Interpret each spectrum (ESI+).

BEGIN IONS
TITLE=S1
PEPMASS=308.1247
124.039 8 C6H6NO2+ (C8H12N2O3 lost)
139.087 56 C7H11N2O+ (C7H7NO4 lost)
149.071 8 C8H9N2O+ (C6H9NO4 lost)
151.086 9 C8H11N2O+ (C6H7NO4 lost)
176.074 10
177.103 15 C10H13N2O+ (C4H5NO4 lost)
205.098 11
211.071 14 C9H11N2O4+ (C5H7NO lost)
218.082 10 C12H12NO3+ (C2H6N2O2 lost)
233.089 12
262.114 9
306.134 12
306.174 14
308.125 100 C14H18N3O5+ precursor
END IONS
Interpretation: Tentative composition C14H18N3O5+. RT 3.3 min.

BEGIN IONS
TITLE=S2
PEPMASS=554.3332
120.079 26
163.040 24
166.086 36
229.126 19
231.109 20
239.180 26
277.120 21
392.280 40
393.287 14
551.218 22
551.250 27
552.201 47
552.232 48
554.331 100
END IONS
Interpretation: Neutral losses: C6H10O5 to 392.280. Formula: undetermined. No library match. RT 3.5 min.

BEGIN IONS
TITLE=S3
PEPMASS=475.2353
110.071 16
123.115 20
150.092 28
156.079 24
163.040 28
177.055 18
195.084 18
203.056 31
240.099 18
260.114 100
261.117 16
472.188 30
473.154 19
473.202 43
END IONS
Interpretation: By mass alone: 150.092 C9H12NO+, 110.071 C5H8N3+. Formula: undetermined. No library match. RT 3.6 min.

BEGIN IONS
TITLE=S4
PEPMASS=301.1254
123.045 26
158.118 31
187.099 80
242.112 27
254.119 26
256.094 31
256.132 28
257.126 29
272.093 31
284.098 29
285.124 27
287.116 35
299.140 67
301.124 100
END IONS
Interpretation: Neutral losses: NH3 to 284.098. By mass alone: 158.118 C8H16NO2+, 123.045 C7H7O2+. Formula: undetermined. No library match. RT 3.1 min.

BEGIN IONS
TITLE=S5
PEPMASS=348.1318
81.035 8
120.080 15 C8H10N+
137.062 11
148.061 39 C6H6N5+
152.067 9 C3H10N3O4+ (C12H8N2O lost)
161.061 9
163.043 9
204.099 10
216.089 100
217.088 11
218.084 10
256.099 8
332.148 9
346.164 30
END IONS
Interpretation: Likely Kinetin Riboside, OCC1OC(n2cnc3c(NCc4ccco4)ncnc32)C(O)C1O or a close isomer (C15H17N5O5, [M+H]+). RT 3.4 min.
Chance of each structure for C15H17N5O5 [M+H]+: 0.43 Kinetin Riboside, OCC1OC(n2cnc3c(NCc4ccco4)ncnc32)C(O)C1O | 0.04 OCC1OC(n2cnc3c(NCc4ccoc4)ncnc32)C(O)C1O | 0.53 something else

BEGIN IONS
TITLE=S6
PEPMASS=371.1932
86.097 43 C5H12N+
90.056 23
129.066 36 C5H9N2O2+
132.102 65 C6H14NO2+
143.118 32 C7H15N2O+
147.076 49 C5H11N2O3+
155.081 46 C7H11N2O2+
177.054 27 C10H9O3+ (C6H18N4O3 lost)
183.076 26 C8H11N2O3+ (C8H16N2O3 lost)
189.124 20 C8H17N2O3+ (C8H10N2O3 lost)
197.128 100 C10H17N2O2+ (C6H10N2O4 lost)
369.152 21
369.182 18
371.197 31
END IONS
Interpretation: Tentative composition C16H27N4O6+. RT 3.2 min.

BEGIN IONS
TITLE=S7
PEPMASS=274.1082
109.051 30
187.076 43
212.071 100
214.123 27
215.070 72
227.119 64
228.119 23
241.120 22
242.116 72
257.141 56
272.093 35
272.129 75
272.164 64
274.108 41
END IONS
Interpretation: Tentative composition C15H16NO4+. RT 3.5 min.

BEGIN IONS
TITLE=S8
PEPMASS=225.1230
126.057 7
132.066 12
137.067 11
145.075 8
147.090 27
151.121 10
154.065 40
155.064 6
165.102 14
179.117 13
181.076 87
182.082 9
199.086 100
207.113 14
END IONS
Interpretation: Neutral losses: H2O to 207.113, CH2O2 to 179.117, C2H4O2 to 165.102, C2H2O3 to 151.121. By mass alone: 132.066 C5H10NO3+. Formula: undetermined. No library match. RT 3.2 min.

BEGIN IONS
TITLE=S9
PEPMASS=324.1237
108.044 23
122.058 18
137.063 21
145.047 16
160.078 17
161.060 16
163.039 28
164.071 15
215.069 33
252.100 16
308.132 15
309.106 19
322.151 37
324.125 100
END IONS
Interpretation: Tentative composition C19H18NO4+. RT 3.6 min.

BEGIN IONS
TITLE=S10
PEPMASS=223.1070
120.068 22 C7H8N2+•
121.076 33 C7H9N2+ (C4H6O3 lost)
122.084 21 C7H10N2+•
123.044 18 C7H7O2+ (C4H8N2O lost)
131.049 18 C9H7O+ (C2H8N2O2 lost)
133.076 100 C8H9N2+ (C3H6O3 lost)
134.058 27
134.081 18
135.091 82 C8H11N2+ (C3H4O3 lost)
145.074 22
149.063 20
163.086 61 C9H11N2O+ (C2H4O2 lost)
176.107 21
205.050 23
END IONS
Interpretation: Tentative composition C11H15N2O3+. The call may need more than this one scan. RT 3.4 min.
Chance of each structure for C11H14N2O3 [M+H]+: 0.12 CC(N)=NC(Cc1ccc(O)cc1)C(=O)O (in silico) | 0.88 something else

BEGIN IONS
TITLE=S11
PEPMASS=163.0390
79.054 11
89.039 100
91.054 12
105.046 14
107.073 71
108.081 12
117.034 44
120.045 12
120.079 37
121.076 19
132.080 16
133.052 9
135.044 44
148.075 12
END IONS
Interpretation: Neutral losses: CO to 135.044, CH2O2 to 117.034, C2H2O3 to 89.039. By mass alone: 91.054 C7H7+, 89.039 C7H5+. Formula: undetermined. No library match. RT 3.0 min.

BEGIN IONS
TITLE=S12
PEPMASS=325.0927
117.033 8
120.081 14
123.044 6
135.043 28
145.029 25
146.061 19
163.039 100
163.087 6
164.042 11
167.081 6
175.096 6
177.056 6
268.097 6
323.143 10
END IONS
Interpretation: Neutral losses: C6H10O5 to 163.039, C6H12O6 to 145.029. By mass alone: 120.081 C8H10N+. Formula: undetermined. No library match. RT 3.3 min.

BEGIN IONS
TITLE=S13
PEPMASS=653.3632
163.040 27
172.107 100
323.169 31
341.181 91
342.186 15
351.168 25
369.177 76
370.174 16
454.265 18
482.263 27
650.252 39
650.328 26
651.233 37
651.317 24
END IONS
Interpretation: By mass alone: 172.107 C7H14N3O2+. Formula: undetermined. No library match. RT 3.6 min.

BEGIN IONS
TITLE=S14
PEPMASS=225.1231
83.061 13 C4H7N2+ (C7H10O3 lost)
109.077 16 C6H9N2+ (C5H8O3 lost)
123.042 13
135.087 15
137.070 53 C7H9N2O+ (C4H8O2 lost)
138.079 45 C7H10N2O+•
151.087 23 C8H11N2O+ (C3H6O2 lost)
151.122 26 C9H15N2+ (C2H2O3 lost)
152.094 28 C8H12N2O+•
152.144 62
153.102 100 C8H13N2O+ (C3H4O2 lost)
165.017 34
181.135 22
213.078 24
END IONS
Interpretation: Likely formula C11H16N2O3 ([M+H]+, ion C11H17N2O3+). RT 3.8 min.

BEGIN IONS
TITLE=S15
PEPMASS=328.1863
70.067 11
72.081 30 C4H10N+
84.045 12 C4H6NO+
118.087 14 C5H12NO2+
136.077 8
138.090 16 C8H12NO+ (C7H14N2O4 lost)
183.113 100 C9H15N2O2+ (C6H11NO3 lost)
183.150 16 C10H19N2O+ (C5H7NO4 lost)
184.119 12
187.099 11 C12H13NO+•
267.114 21
268.115 7
309.124 12
326.140 34
END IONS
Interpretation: Likely formula C15H25N3O5 ([M+H]+, ion C15H26N3O5+). RT 3.1 min.
Chance of each structure for C15H25N3O5 [M+H]+: 0.11 CC(C)C(NC(=O)C(NC(=O)C1CCC(=O)N1)C(C)C)C(=O)O (in silico) | 0.89 something else

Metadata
Source given for the study: food metagenome
Instrument: maXis
Preparation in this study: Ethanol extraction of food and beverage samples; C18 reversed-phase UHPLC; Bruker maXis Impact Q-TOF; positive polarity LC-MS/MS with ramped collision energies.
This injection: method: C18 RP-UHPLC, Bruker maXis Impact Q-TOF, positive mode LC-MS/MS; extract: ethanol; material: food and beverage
Dataset: Global Foodomics dataset 3500
MassIVE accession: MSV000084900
